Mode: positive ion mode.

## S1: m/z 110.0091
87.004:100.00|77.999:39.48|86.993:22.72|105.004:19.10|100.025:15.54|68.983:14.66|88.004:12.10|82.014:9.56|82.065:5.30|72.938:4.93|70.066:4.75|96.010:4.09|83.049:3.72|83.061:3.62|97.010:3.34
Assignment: Likely magnesium adduct ion: MgC3H4NO2+. Estimated probability 0.96. Observed at 0.1 min.

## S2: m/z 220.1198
220.120:100.00 <precursor>|148.062:22.30 <C6H6N5+ (C4H8O lost)>|74.060:15.49 <C3H8NO+>|86.097:7.31|72.081:3.17 <C4H10N+>|118.087:2.86|136.062:2.83 <C5H6N5+ (C5H8O lost)>|173.129:2.58|202.110:2.28 <C10H12N5+ (H2O lost)>|56.050:2.22 <C3H6N+>|104.053:1.70|149.066:1.35|75.064:1.18|87.100:0.91|160.062:0.89|185.083:0.85|201.124:0.73
Assignment: Ion formula probably C10H14N5O+. Estimated probability 0.81. Observed at 0.3 min.

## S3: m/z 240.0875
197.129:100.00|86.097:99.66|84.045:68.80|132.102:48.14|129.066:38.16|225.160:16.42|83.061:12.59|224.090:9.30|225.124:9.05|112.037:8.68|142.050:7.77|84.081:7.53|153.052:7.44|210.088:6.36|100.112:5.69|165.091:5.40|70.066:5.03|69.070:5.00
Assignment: By mass alone: 142.050 C6H8NO3+, 129.066 C5H9N2O2+, 86.097 C5H12N+, 84.081 C5H10N+, 84.045 C4H6NO+, 83.061 C4H7N2+, 70.066 C4H8N+. Possible markers: 86.097 (leucine or isoleucine immonium), 84.045 (glutamate or glutamine fragment). Observed at 0.6 min.

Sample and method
Species: Homo sapiens
Mass spectrometer: Q Exactive
This injection: material form: aqueous; treatment: omnivore diet; method: Q Exactive, C18 reverse phase, positive mode; material: feces; extract: methanol-water (1:1)
Dataset: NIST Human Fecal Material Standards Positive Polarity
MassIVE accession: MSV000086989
